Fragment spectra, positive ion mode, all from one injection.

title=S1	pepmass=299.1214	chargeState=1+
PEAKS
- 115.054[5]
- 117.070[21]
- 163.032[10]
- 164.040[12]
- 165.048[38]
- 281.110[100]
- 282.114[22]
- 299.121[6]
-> [M+H]+ of C17H18N2OS; best candidate, uncertain: Cc1ccc2nc(SCC(C)(O)c3ccccc3)[nH]c2c1. Retention time: 3.3 min.
Ranked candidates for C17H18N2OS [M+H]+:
- Cc1ccc2nc(SCC(C)(O)c3ccccc3)[nH]c2c1, p=0.63
- other, p=0.37
Annotated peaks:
- 115.054 = C9H7+ loss of C8H12N2OS
- 117.070 = C9H9+ loss of C8H10N2OS
- 163.032 = C8H7N2S+ loss of C9H12O
- 164.040 = C8H8N2S+•
- 165.048 = C8H9N2S+ loss of C9H10O
- 281.110 = C17H17N2S+ loss of H2O
- 299.121 = C17H19N2OS+ precursor

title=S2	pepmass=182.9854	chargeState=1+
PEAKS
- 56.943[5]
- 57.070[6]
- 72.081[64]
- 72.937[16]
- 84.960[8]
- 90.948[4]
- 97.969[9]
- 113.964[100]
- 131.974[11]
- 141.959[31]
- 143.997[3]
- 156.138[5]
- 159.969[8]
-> Likely iron adduct ion: FeC5H7N2O2+. Retention time: 3.3 min.

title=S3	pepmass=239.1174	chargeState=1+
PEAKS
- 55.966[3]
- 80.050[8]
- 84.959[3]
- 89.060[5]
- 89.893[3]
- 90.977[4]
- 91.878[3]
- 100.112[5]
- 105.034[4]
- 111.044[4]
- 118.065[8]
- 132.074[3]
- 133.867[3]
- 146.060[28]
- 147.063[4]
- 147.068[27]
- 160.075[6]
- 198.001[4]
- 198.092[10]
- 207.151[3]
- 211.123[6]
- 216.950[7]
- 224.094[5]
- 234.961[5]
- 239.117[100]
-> Likely calcium adduct ion: CaC9H19N4O+. Retention time: 3.2 min.

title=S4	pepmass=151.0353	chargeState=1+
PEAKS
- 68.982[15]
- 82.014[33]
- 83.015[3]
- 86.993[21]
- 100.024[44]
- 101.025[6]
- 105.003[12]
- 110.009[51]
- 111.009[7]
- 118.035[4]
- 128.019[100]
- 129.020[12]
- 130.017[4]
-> Likely magnesium adduct ion: MgC5H7N2O2+. Retention time: 3.5 min.

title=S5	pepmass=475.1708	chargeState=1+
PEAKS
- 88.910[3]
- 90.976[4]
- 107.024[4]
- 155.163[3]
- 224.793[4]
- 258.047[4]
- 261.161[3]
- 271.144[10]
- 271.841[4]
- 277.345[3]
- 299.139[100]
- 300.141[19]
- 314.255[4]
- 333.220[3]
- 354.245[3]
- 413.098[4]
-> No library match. Formula candidates: C23H27N2O9+, score 0.68. The first would be C23H26N2O9 as [M+H]+. Under C23H27N2O9+: fragments: 299.139 C17H19N2O3+, 271.144 C16H19N2O2+. Mass differences fit C6H8O6 to 299.139. Retention time: 3.3 min.

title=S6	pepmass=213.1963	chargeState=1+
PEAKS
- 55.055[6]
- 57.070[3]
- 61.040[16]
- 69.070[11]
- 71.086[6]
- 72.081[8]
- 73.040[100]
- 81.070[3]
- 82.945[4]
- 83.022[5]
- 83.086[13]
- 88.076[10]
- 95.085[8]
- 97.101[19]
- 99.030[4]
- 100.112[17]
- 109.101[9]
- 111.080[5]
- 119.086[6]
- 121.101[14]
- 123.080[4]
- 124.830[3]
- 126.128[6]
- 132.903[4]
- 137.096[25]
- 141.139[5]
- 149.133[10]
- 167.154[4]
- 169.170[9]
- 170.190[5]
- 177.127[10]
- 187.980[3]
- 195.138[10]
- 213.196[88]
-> Ion C12H25N2O+, likely [M+H]+ of C12H24N2O; structure open. Retention time: 3.6 min.
Annotated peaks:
- 55.055 = C4H7+ loss of C8H18N2O
- 69.070 = C5H9+ loss of C7H16N2O
- 71.086 = C5H11+ loss of C7H14N2O
- 72.081 = C4H10N+ loss of C8H15NO
- 73.040 = C2H5N2O+ loss of C10H20
- 83.086 = C6H11+ loss of C6H14N2O
- 88.076 = C4H10NO+ loss of C8H15N
- 95.085 = C7H11+ loss of C5H14N2O
- 97.101 = C7H13+ loss of C5H12N2O
- 100.112 = C6H14N+ loss of C6H11NO
- 109.101 = C8H13+ loss of C4H12N2O
- 111.080 = C7H11O+ loss of C5H14N2
- 121.101 = C9H13+ loss of C3H12N2O
- 126.128 = C8H16N+ loss of C4H9NO
- 141.139 = C8H17N2+ loss of C4H8O
- 149.133 = C11H17+ loss of CH8N2O
- 169.170 = C10H21N2+ loss of C2H4O
- 170.190 = C11H24N+ loss of HNCO
- 213.196 = C12H25N2O+ precursor

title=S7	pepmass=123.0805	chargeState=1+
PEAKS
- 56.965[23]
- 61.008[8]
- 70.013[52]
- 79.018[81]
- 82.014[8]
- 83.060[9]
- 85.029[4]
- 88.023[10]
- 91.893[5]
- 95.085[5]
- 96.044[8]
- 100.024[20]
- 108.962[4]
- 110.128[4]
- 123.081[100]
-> Ion formula C8H11O+; adduct and structure open. Possibly formed in the source. Retention time: 3.4 min.

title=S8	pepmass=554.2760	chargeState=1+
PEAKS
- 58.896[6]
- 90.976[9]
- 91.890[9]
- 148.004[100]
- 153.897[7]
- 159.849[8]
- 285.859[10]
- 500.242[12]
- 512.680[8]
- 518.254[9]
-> Best ion formula, uncertain: C26H45NNaO8S+. This scan alone may not settle the call. Retention time: 3.5 min.

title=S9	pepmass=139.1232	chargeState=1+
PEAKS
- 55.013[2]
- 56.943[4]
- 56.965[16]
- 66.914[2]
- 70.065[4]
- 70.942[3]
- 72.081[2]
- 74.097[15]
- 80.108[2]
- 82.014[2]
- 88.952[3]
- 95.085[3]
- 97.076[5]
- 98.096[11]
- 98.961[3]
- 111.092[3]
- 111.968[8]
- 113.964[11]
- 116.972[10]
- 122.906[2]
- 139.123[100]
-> Best ion formula, uncertain: C8H15N2+. This spectrum alone may not be enough to confirm it. Retention time: 3.3 min.

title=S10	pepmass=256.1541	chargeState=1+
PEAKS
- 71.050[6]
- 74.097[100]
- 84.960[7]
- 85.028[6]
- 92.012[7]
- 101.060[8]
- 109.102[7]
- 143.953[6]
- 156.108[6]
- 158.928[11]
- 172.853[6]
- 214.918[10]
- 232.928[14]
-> Best ion formula, uncertain: C13H22NO4+. Retention time: 3.2 min.
Annotated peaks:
- 71.050 = C4H7O+ loss of C9H15NO3
- 74.097 = C4H12N+ loss of C9H10O4
- 85.028 = C4H5O2+ loss of C9H17NO2
- 101.060 = C5H9O2+ loss of C8H13NO2
- 109.102 = C8H13+ loss of C5H9NO4

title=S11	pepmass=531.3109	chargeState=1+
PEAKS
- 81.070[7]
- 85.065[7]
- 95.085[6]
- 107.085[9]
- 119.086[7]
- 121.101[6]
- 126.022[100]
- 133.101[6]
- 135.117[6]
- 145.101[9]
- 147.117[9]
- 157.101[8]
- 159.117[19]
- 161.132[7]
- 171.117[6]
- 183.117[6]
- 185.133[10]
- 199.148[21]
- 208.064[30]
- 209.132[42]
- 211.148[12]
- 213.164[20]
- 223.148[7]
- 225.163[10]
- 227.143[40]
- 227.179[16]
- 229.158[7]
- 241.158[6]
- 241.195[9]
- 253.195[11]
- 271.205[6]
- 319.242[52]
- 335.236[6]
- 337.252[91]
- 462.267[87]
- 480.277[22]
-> Best ion formula, uncertain: C26H47N2O7S+. This scan alone may not settle the call. Retention time: 3.6 min.
Annotated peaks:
- 81.070 = C6H9+
- 85.065 = C5H9O+
- 95.085 = C7H11+
- 107.085 = C8H11+
- 119.086 = C9H11+
- 121.101 = C9H13+
- 126.022 = C2H8NO3S+
- 133.101 = C10H13+
- 135.117 = C10H15+
- 145.101 = C11H13+
- 147.117 = C11H15+
- 157.101 = C12H13+
- 159.117 = C12H15+
- 161.132 = C12H17+
- 171.117 = C13H15+
- 183.117 = C14H15+
- 185.133 = C14H17+
- 199.148 = C15H19+
- 208.064 = C7H14NO4S+
- 211.148 = C16H19+
- 213.164 = C16H21+
- 225.163 = C17H21+
- 227.143 = C16H19O+
- 227.179 = C17H23+
- 229.158 = C16H21O+
- 241.158 = C17H21O+
- 241.195 = C18H25+
- 253.195 = C19H25+
- 271.205 = C19H27O+

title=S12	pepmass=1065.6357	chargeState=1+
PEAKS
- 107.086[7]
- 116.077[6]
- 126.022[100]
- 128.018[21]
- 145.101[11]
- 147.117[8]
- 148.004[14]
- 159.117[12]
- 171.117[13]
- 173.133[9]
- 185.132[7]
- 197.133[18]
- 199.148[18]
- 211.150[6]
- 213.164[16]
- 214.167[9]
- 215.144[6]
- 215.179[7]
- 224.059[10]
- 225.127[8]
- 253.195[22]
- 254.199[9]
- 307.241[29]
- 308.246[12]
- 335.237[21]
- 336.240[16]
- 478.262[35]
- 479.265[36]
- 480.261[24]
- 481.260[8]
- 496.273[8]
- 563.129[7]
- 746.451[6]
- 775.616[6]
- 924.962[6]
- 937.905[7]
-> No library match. Formula: undetermined. Fragments with one fitting formula: 171.117 C13H15+, 159.117 C12H15+, 147.117 C11H15+, 145.101 C11H13+, 107.086 C8H11+. Retention time: 3.4 min.

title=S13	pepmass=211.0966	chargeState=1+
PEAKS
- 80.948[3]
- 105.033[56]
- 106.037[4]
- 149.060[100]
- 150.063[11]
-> [M+H]+ of C11H14O4, probably 2-(2-Hydroxyethoxy)ethyl benzoate, O=C(OCCOCCO)c1ccccc1. Class: Benzene and substituted derivatives. Retention time: 3.2 min.
Ranked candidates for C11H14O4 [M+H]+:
- 2-(2-Hydroxyethoxy)ethyl benzoate, O=C(OCCOCCO)c1ccccc1, p=0.76
- other, p=0.24
Annotated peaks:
- 105.033 = C7H5O+ benzoyl
- 149.060 = C9H9O2+ loss of C2H6O2

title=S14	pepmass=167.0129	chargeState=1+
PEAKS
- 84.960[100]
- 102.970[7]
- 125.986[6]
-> Likely inorganic or metal-containing ion. Retention time: 3.3 min.

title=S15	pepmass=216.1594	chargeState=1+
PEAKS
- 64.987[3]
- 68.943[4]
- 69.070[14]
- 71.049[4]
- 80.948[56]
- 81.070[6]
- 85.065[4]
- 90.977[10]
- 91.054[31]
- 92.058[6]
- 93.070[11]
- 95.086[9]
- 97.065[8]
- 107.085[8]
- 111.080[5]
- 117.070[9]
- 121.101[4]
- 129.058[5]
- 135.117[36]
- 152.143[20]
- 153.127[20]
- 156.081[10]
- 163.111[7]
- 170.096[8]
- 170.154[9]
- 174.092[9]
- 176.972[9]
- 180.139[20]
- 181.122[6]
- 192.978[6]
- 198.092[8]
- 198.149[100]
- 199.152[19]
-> Ion C11H22NO3+, likely [M+H]+ of C11H21NO3; structure open. Retention time: 3.2 min.
Ranked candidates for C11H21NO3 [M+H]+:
- 11-amino-11-oxoundecanoic acid, NC(=O)CCCCCCCCCC(=O)O (in silico), p=0.17
- other, p=0.83
Annotated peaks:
- 69.070 = C5H9+ loss of C6H13NO3
- 71.049 = C4H7O+ loss of C7H15NO2
- 81.070 = C6H9+ loss of C5H13NO3
- 91.054 = C7H7+ loss of C4H15NO3
- 93.070 = C7H9+ loss of C4H13NO3
- 95.086 = C7H11+ loss of C4H11NO3
- 97.065 = C6H9O+ loss of C5H13NO2
- 107.085 = C8H11+ loss of C3H11NO3
- 111.080 = C7H11O+ loss of C4H11NO2
- 117.070 = C9H9+ loss of C2H13NO3
- 121.101 = C9H13+ loss of C2H9NO3
- 135.117 = C10H15+ loss of CH7NO3
- 152.143 = C10H18N+ loss of CH2O2 + H2O
- 153.127 = C10H17O+ loss of CH5NO2
- 163.111 = C11H15O+ loss of 2 H2O + NH3
- 170.154 = C10H20NO+ loss of CH2O2
- 180.139 = C11H18NO+ loss of 2 H2O
- 181.122 = C11H17O2+ loss of H2O + NH3
- 198.149 = C11H20NO2+ loss of H2O

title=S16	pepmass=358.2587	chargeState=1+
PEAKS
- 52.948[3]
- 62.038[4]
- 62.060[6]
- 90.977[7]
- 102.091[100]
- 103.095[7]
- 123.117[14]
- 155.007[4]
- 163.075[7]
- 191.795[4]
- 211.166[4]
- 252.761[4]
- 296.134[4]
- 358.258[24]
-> Best ion formula, uncertain: C19H36NO5+. This scan alone may not settle the call. Retention time: 3.2 min.
Annotated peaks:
- 62.060 = C2H8NO+
- 102.091 = C5H12NO+
- 123.117 = C9H15+
- 163.075 = C10H11O2+ loss of C9H25NO3
- 358.258 = C19H36NO5+ precursor

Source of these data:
Sample origin: Mus sp.
Mass spectrometer: Q Exactive
Material: small intestine lumen contents
Data set: Mice GI lumen contents
Tags: Metabolomics, Mice, Mice GI contents
